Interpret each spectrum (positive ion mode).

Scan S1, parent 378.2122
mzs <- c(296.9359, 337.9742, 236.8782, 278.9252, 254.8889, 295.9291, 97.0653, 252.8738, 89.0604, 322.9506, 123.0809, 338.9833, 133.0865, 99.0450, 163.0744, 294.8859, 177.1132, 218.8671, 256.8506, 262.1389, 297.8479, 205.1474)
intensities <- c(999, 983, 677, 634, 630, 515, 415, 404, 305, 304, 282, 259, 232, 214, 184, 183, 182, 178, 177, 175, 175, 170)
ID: Unassigned. RT = 1519 s Collision energy 30.

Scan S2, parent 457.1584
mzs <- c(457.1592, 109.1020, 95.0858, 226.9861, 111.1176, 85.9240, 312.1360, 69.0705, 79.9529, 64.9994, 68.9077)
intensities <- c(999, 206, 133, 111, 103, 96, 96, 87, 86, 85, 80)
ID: C21H26N2NaO8+; most likely C21H26N2O8 as [M+Na]+. No structure assigned. Class: Benzene and substituted derivatives. This ion alone may not settle the call. Estimated probability 0.88. RT = 1519 s Collision energy 30.
Annotated peaks: 457.1592: C21H26N2NaO8+ (precursor) | 111.1176: C8H15+ | 109.1020: C8H13+ | 95.0858: C7H11+ | 69.0705: C5H9+ | 64.9994: C2H2NaO+

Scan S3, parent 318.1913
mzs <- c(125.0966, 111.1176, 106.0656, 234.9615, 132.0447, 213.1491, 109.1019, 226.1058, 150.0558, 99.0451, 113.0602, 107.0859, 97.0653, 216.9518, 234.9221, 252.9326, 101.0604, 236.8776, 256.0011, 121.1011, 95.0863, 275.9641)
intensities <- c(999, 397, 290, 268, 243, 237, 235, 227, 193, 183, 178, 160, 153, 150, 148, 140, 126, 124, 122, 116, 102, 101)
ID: Ion formula probably C15H28NO6+. Estimated probability 0.78. RT = 1521 s Collision energy 30.
Annotated peaks: 213.1491: C12H21O3+ | 150.0558: C8H8NO2+ | 125.0966: C8H13O+ | 121.1011: C9H13+ | 113.0602: C6H9O2+ | 111.1176: C8H15+ | 109.1019: C8H13+ | 107.0859: C8H11+ | 101.0604: C5H9O2+ | 99.0451: C5H7O2+ | 97.0653: C6H9O+ | 95.0863: C7H11+

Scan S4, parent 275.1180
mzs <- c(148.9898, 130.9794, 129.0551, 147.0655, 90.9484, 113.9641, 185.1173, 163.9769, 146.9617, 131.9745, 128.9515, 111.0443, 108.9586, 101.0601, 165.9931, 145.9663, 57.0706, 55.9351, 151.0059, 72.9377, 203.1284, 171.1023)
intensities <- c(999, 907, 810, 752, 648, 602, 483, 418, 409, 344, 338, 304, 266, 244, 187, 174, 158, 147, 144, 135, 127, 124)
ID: Likely iron adduct ion: FeC11H25NO3+. Estimated probability 0.91. RT = 1523 s Collision energy 30.

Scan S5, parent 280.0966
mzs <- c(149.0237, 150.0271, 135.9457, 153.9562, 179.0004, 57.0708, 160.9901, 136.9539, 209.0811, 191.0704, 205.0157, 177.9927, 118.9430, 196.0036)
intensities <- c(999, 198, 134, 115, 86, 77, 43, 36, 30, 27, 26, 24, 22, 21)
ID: Ranked ion formulas (unconfirmed): C17H14NO3+, score 0.46. The spectrum may be mixed. RT = 1523 s Collision energy 30.

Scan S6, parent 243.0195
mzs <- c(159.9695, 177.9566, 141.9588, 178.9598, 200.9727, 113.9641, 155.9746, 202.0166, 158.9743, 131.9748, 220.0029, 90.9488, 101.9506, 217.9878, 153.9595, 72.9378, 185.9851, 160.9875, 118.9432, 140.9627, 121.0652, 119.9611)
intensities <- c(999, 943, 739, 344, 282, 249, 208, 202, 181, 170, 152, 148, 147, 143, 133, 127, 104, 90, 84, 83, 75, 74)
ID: Likely inorganic or metal-containing ion. Estimated probability 0.80. RT = 1523 s Collision energy 30.

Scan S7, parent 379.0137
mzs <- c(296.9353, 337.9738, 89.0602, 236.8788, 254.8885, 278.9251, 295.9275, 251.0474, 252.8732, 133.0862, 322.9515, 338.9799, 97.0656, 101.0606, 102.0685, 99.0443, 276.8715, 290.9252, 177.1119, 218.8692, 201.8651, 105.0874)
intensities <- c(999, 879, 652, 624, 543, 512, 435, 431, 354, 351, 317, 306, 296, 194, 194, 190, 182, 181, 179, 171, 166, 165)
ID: Likely inorganic or metal-containing ion. Estimated probability 0.80. RT = 1523 s Collision energy 30.

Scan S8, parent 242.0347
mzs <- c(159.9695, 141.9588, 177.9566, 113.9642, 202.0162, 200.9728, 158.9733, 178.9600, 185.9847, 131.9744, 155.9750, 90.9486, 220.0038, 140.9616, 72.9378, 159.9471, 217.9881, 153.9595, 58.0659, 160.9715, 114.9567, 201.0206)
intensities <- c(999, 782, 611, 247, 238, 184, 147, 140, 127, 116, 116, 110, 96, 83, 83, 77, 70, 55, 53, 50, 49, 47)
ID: Likely inorganic or metal-containing ion. Estimated probability 0.80. RT = 1527 s Collision energy 30.

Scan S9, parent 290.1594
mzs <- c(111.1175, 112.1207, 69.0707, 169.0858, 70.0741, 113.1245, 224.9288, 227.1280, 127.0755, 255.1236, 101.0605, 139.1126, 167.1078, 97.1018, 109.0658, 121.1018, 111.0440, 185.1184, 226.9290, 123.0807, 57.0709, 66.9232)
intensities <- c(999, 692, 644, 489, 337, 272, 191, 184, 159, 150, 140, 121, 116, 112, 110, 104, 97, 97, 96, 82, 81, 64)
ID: Ion formula probably C13H24NO6+. Estimated probability 0.64. RT = 1527 s Collision energy 30.
Annotated peaks: 255.1236: C13H19O5+ (loss of H2O + NH3) | 227.1280: C12H19O4+ (loss of CH5NO2) | 185.1184: C10H17O3+ | 169.0858: C9H13O3+ | 167.1078: C10H15O2+ | 139.1126: C9H15O+ | 127.0755: C7H11O2+ | 123.0807: C8H11O+ | 121.1018: C9H13+ | 111.1175: C8H15+ | 111.0440: C6H7O2+ | 109.0658: C7H9O+ | 101.0605: C5H9O2+ | 97.1018: C7H13+ | 69.0707: C5H9+ | 57.0709: C4H9+

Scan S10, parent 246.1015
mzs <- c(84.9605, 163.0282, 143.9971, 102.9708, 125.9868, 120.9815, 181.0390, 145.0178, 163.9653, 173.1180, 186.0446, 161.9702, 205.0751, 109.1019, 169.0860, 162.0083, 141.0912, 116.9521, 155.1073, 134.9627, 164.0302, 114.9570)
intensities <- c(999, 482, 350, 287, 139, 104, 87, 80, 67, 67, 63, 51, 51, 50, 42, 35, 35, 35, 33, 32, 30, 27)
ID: Likely calcium adduct ion: CaC9H20NO4+. Estimated probability 0.85. RT = 1529 s Collision energy 30.

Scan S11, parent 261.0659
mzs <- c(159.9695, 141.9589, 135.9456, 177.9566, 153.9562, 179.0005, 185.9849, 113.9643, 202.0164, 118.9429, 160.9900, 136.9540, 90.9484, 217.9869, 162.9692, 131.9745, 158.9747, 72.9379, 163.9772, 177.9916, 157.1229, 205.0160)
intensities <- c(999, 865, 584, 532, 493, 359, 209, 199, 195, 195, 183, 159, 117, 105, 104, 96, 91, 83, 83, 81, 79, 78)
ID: Likely iron adduct ion: FeC9H19NO4+. Estimated probability 0.83. RT = 1534 s Collision energy 30.

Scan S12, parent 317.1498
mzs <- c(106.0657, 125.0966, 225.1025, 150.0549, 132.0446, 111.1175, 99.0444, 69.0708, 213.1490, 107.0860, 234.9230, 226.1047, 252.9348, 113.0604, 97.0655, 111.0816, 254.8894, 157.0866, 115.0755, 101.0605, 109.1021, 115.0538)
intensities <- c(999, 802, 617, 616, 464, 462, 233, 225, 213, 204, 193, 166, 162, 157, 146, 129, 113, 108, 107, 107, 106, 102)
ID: Ranked ion formulas (unconfirmed): C17H21N2O4+, score 0.75. If right, neutral C17H20N2O4, [M+H]+. Under C17H21N2O4+: peaks explained: 225.1025 C14H13N2O+, 157.0866 C8H13O3+, 150.0549 C8H8NO2+, 132.0446 C8H6NO+, 125.0966 C8H13O+, 115.0755 C6H11O2+, 115.0538 C9H7+, 113.0604 C6H9O2+, 111.1175 C8H15+, 111.0816 C7H11O+, 109.1021 C8H13+, 107.0860 C8H11+, 106.0657 C7H8N+, 101.0605 C5H9O2+, 99.0444 C5H7O2+, 97.0655 C6H9O+, 69.0708 C5H9+. RT = 1534 s Collision energy 30.

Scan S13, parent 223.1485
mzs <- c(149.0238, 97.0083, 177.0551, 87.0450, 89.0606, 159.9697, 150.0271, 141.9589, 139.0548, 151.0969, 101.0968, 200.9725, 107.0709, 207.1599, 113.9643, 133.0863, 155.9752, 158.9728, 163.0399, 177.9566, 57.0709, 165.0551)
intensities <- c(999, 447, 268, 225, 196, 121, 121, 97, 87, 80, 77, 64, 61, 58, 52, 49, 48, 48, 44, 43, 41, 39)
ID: No confident match or formula. The spectrum may be mixed. RT = 1536 s Collision energy 30.

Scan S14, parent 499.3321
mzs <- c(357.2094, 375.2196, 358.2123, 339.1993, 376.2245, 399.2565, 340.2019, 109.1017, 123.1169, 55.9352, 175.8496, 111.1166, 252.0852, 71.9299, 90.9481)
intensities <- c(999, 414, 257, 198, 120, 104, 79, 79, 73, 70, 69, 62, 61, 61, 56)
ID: Ranked ion formulas (unconfirmed): C33H43N2O2+, score 0.55. If right, neutral C33H42N2O2, [M+H]+. Under C33H43N2O2+: fragments: 123.1169 C9H15+, 111.1166 C8H15+, 109.1017 C8H13+. RT = 1539 s Collision energy 30.

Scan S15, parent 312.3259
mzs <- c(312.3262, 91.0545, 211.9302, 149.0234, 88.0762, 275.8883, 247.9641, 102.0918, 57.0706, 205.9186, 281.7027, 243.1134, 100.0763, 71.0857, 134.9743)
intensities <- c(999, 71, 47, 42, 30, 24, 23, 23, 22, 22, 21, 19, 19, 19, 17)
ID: No annotation. RT = 1541 s Collision energy 30.

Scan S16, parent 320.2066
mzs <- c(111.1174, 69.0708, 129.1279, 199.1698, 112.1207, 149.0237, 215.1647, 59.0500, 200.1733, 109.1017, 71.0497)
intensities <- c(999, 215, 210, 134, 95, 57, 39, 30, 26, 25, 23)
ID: C15H30NO6+; most likely C15H26O6 as [M+NH4]+. No structure assigned. Estimated probability 0.78. The spectrum may be mixed. RT = 1541 s Collision energy 30.
Annotated peaks: 199.1698: C12H23O2+ | 149.0237: C8H5O3+ | 129.1279: C8H17O+ | 111.1174: C8H15+ | 69.0708: C5H9+

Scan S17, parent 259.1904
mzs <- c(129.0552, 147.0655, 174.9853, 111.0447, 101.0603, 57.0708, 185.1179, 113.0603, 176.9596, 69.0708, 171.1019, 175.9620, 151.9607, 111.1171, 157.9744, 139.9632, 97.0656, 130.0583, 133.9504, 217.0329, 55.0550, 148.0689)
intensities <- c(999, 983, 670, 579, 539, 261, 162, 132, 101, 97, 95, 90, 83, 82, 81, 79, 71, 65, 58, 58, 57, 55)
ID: C14H27O4+; most likely C14H26O4 as [M+H]+. No structure assigned. Class: Fatty Acyls. Estimated probability 0.97. RT = 1543 s Collision energy 30.
Candidates for C14H26O4 [M+H]+, with the chance of each: dibutyladipate, CCCCOC(=O)CCCCC(=O)OCCCC: 30% | Diisobutyl adipate, CC(C)COC(=O)CCCCC(=O)OCC(C)C: 19% | not listed: 51%
Annotated peaks: 185.1179: C10H17O3+ (loss of C4H10O) | 171.1019: C9H15O3+ (loss of C5H12O) | 147.0655: C6H11O4+ | 129.0552: C6H9O3+ | 113.0603: C6H9O2+ | 111.1171: C8H15+ | 111.0447: C6H7O2+ | 101.0603: C5H9O2+ | 97.0656: C6H9O+ | 69.0708: C5H9+ | 57.0708: C4H9+ | 55.0550: C4H7+

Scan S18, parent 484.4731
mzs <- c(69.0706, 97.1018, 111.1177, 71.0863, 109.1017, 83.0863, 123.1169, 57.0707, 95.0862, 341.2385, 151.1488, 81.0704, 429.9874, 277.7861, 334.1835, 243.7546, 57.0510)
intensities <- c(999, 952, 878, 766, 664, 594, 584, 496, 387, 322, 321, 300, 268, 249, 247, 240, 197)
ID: Ion formula probably C30H62NO3+. Estimated probability 0.73. RT = 1543 s Collision energy 30.
Annotated peaks: 151.1488: C11H19+ | 123.1169: C9H15+ | 111.1177: C8H15+ | 109.1017: C8H13+ | 97.1018: C7H13+ | 95.0862: C7H11+ | 83.0863: C6H11+ | 81.0704: C6H9+ | 71.0863: C5H11+ | 69.0706: C5H9+ | 57.0707: C4H9+

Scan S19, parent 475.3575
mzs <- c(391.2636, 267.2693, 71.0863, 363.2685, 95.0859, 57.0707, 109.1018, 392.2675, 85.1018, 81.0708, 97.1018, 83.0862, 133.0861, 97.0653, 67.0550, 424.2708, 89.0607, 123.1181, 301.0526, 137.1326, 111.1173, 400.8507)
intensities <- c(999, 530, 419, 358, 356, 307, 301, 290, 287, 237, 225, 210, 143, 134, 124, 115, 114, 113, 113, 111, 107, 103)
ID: No annotation. RT = 1543 s Collision energy 30.

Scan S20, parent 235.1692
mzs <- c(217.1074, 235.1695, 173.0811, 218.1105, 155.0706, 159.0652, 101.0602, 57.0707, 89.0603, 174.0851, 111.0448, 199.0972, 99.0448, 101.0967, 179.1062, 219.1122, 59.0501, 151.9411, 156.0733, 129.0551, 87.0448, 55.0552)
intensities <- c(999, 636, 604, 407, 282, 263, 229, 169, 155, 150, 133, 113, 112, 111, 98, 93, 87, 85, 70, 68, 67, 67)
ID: Ion formula probably C15H23O2+. This spectrum alone may not be enough to confirm it. Much of the strong signal is not assigned to this ion. RT = 1545 s Collision energy 30.

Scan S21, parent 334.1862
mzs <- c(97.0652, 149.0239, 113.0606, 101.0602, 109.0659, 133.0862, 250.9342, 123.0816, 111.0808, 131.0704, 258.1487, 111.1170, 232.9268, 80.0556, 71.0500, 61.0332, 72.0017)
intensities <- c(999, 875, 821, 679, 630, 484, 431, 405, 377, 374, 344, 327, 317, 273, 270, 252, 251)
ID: Ion formula probably C15H28NO7+. This spectrum alone may not be enough to confirm it. Estimated probability 0.82. RT = 1545 s Collision energy 30.
Annotated peaks: 149.0239: C8H5O3+ | 133.0862: C6H13O3+ | 131.0704: C6H11O3+ | 123.0816: C8H11O+ | 113.0606: C6H9O2+ | 111.1170: C8H15+ | 111.0808: C7H11O+ | 109.0659: C7H9O+ | 101.0602: C5H9O2+ | 97.0652: C6H9O+ | 71.0500: C4H7O+

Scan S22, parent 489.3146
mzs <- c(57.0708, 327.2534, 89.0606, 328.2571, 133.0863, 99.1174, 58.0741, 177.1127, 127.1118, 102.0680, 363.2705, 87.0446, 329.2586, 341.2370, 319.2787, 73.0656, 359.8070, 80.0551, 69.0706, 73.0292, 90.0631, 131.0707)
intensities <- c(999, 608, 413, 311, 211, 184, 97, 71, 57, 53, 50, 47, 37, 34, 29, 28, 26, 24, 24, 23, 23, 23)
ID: Likely multiply charged ion. This ion alone may not settle the call. Estimated probability 0.90. The spectrum may be mixed. RT = 1547 s Collision energy 30.

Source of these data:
Source given for the study: Reticulitermes speratus
Acquired on: Q Exactive
Sample metadata: tissue: King food; isolate: KF_MT552; organism: Reticulitermes speratus
